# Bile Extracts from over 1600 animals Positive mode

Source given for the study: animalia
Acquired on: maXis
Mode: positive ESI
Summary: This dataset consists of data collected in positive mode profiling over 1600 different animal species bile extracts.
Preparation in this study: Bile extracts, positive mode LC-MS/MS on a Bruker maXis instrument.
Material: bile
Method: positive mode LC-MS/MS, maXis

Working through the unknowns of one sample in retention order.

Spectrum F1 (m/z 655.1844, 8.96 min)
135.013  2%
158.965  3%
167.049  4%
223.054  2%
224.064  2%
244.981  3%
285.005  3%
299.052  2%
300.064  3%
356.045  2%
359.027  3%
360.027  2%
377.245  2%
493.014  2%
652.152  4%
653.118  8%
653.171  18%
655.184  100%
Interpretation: Best ion formula, uncertain: C29H35O17+.

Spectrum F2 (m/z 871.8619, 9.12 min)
184.080  10%
185.986  5%
200.944  4%
216.922  5%
226.920  5%
226.949  10%
362.907  4%
425.437  15% [C28H57O2+]
426.447  4%
447.286  5%
447.425  100% [C27H56N2NaO+]
448.430  34%
449.436  6% [C30H57O2+]
451.461  4%
808.378  6%
808.477  25%
809.438  7%
809.479  6%
Interpretation: Best ion formula, uncertain: C54H112N4NaO2+. This ion alone may not settle the call. (p = 0.74)

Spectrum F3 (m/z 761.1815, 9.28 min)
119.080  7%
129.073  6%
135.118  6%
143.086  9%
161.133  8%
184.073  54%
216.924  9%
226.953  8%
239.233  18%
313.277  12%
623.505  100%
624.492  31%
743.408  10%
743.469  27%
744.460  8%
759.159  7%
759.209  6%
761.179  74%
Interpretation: Fragments with one fitting formula: 161.133 C12H17+, 143.086 C11H11+, 119.080 C4H11N2O2+. No formula scored well. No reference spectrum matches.

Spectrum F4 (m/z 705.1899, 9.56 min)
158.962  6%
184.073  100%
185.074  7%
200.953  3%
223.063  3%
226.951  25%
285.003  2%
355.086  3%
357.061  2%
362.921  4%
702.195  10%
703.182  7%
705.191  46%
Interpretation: Reads as siloxane background ion. A better scan would help confirm this. (p = 0.86)

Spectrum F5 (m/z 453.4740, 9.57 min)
186.221  31% [C12H28N+]
187.223  4%
214.252  26% [C14H32N+]
215.255  4%
229.224  1%
242.282  29% [C16H36N+]
243.285  5%
257.259  1%
285.290  1%
453.474  100% [C29H61N2O+ precursor]
Interpretation: [M+H]+ of C29H60N2O; probably 1-dodecyl-3-hexadecylurea, CCCCCCCCCCCCCCCCNC(=O)NCCCCCCCCCCCC or a near isomer. Likely class: Organic carbonic acids and derivatives. (p = 0.74).
Structure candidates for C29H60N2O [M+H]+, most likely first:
1-dodecyl-3-hexadecylurea, CCCCCCCCCCCCCCCCNC(=O)NCCCCCCCCCCCC 0.74
none of these 0.26

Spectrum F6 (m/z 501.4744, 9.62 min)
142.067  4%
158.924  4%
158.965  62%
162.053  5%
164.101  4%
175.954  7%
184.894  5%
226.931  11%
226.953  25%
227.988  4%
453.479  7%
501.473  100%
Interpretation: Best ion formula, uncertain: C31H62N2NaO+. This ion alone may not settle the call.

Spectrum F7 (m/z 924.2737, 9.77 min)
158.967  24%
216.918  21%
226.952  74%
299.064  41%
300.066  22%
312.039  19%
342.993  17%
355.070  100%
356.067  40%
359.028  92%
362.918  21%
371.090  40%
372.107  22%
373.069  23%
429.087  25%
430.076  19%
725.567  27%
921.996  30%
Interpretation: Reads as siloxane background ion. A better scan would help confirm this. (p = 0.91)

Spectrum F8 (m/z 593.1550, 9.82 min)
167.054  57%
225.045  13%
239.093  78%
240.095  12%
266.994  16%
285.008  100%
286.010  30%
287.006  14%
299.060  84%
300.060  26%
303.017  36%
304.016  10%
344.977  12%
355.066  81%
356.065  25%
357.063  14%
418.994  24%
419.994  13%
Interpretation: Reads as siloxane background ion. (p = 0.95)

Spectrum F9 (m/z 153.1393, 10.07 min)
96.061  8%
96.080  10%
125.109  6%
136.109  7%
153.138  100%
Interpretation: Best ion formula, uncertain: C9H17N2+. A better scan would help confirm this.

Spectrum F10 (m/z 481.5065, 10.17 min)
140.979  1%
186.220  24% [C12H28N+]
187.225  2%
214.174  1%
214.251  23% [C14H32N+]
215.256  6%
229.221  1%
242.234  1%
242.283  26% [C16H36N+]
243.285  3%
257.213  1%
270.234  1%
270.313  18%
271.318  3%
285.288  1%
481.506  100% [C31H65N2O+ precursor]
Interpretation: C31H65N2O+; most likely C31H64N2O as [M+H]+. No structure assigned. (p = 0.88).
Structure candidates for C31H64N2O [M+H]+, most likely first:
1-dodecyl-3-octadecylurea, CCCCCCCCCCCCCCCCCCNC(=O)NCCCCCCCCCCCC 0.21
CCCCCCCCCCCCCCCCNC(=O)NCCCCCCCCCCCCCC (in silico) 0.17
none of these 0.62

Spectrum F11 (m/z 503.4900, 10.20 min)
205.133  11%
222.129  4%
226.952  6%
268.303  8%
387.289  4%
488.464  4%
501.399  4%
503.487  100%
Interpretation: Composition C31H64N2NaO+; not identified further. This ion alone may not settle the call.

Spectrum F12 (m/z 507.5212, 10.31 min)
111.108  4%
134.986  3%
151.149  4%
212.222  3%
214.253  67% [C14H32N+]
215.260  10%
216.252  4%
257.254  4%
268.248  12%
268.300  100% [C18H38N+]
269.301  16%
270.320  5%
442.348  3%
507.524  75% [C33H67N2O+ precursor]
Interpretation: C33H67N2O+; most likely C33H66N2O as [M+H]+. No structure assigned. A better scan would help confirm this. (p = 0.85).
Structure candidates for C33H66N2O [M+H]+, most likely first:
CCCCCCCCC=CCCCCCCCCNC(=O)NCCCCCCCCCCCCCC (in silico) 0.16
none of these 0.84

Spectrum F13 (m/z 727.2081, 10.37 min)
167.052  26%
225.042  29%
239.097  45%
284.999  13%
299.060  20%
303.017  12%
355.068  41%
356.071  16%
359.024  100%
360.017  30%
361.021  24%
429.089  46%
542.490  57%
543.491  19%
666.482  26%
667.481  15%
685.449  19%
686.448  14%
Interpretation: Reads as siloxane background ion. A better scan would help confirm this. (p = 0.93)

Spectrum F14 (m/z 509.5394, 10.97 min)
214.252  53% [C14H32N+]
239.001  6%
242.231  7%
242.285  54% [C16H36N+]
243.286  10%
257.249  5%
270.317  41% [C18H40N+]
305.084  5%
371.168  5%
507.323  6%
509.537  100% [C33H69N2O+ precursor]
Interpretation: C33H69N2O+; most likely C33H68N2O as [M+H]+. No structure assigned. (p = 0.86).
Structure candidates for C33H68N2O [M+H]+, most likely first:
1-octadecyl-3-tetradecylurea, CCCCCCCCCCCCCCCCCCNC(=O)NCCCCCCCCCCCCCC 0.46
1,3-dihexadecylurea, CCCCCCCCCCCCCCCCNC(=O)NCCCCCCCCCCCCCCCC 0.22
none of these 0.32

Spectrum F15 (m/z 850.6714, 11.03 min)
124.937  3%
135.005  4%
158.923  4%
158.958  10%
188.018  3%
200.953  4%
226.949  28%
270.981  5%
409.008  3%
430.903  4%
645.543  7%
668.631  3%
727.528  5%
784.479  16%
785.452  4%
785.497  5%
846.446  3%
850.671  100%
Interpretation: Best ion formula, uncertain: C50H93NO7P+. A better scan would help confirm this.
